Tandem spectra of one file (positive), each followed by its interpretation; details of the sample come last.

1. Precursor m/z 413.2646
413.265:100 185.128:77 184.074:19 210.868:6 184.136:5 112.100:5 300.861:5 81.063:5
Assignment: Ranked ion formulas (unconfirmed): C21H37N2O6+, score 0.09. RT 235 s.

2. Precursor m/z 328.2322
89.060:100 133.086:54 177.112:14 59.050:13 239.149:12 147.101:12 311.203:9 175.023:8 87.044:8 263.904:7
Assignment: [M+NH4]+ of C14H30O7; best candidate, uncertain: COCCOCCOCCOCCOCCOCCOC. Class: Organooxygen compounds. RT 234 s.
Peaks: 239.149 C10H23O6+ loss of C4H11NO; 177.112 C8H17O4+; 147.101 C7H15O3+; 133.086 C6H13O3+; 89.060 C4H9O2+; 87.044 C4H7O2+; 59.050 C3H7O+
Candidates for C14H30O7 [M+NH4]+, with the chance of each: COCCOCCOCCOCCOCCOCCOC: 0.58; other: 0.42

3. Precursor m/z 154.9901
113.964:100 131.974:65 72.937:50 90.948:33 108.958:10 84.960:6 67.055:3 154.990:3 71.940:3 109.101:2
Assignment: Reads as inorganic or metal-containing ion. RT 234 s.

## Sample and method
Instrument: Q Exactive
Study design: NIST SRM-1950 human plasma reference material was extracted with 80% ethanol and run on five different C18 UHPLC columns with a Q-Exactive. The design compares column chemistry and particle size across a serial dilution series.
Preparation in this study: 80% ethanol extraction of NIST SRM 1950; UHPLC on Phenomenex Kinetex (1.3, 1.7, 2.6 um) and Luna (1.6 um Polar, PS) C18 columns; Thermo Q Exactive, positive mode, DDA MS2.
Run type: pooled QC
Method: Luna 1.6 um C18 PS
Study: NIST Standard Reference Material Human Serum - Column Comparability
